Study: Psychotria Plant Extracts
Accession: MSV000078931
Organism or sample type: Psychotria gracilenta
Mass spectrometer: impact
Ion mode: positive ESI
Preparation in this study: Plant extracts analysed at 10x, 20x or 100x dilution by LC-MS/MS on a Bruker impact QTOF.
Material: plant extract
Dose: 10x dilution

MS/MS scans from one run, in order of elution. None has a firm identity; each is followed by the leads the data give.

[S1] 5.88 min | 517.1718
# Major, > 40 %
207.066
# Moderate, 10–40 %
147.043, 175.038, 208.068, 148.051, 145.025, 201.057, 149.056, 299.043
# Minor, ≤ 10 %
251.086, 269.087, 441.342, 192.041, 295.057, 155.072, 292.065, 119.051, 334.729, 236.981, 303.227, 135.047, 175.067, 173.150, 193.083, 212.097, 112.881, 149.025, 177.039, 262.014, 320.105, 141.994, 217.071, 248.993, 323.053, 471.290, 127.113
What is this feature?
Best ion formula, uncertain: C26H29O11+. Estimated probability 0.81.
Annotated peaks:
269.087 C9H17O9+
251.086 C20H11+
217.071 C9H13O6+
207.066 C11H11O4+
177.039 C6H9O6+
175.038 C10H7O3+
148.051 C9H8O2+•
147.043 C9H7O2+

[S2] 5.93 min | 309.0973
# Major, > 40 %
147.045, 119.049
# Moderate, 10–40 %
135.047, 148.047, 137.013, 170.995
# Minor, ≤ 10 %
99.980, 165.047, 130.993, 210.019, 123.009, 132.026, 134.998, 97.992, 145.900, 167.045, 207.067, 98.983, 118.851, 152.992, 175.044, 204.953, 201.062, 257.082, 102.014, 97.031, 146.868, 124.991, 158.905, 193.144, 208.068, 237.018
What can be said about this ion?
Composition C15H17O7+; not identified further.

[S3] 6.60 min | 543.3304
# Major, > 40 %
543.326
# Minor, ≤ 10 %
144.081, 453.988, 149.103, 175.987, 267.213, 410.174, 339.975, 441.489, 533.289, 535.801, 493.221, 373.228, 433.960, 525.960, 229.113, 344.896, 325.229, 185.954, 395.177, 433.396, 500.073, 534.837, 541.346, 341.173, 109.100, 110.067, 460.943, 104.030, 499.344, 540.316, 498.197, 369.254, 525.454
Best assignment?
Best ion formula, uncertain: C30H48NaO7+. Another ion of the same compound would help confirm this.

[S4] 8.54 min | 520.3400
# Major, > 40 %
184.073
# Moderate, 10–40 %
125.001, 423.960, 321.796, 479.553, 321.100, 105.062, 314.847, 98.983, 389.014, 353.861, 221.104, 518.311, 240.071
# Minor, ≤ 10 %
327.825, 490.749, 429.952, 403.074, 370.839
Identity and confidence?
A weak lead: LPC 18:2, C26H50NO7P, [M+H]+. Estimated probability 0.59.
Annotated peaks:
221.104 C12H15NO3+•
184.073 C5H15NO4P+
125.001 C2H6O4P+
98.983 H4O4P+

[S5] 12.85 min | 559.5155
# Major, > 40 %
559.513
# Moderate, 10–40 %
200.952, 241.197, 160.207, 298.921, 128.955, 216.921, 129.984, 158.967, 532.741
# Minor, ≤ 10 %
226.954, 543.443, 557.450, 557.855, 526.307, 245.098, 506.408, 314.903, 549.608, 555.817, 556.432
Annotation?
Reads as inorganic or metal-containing ion. Estimated probability 0.65.
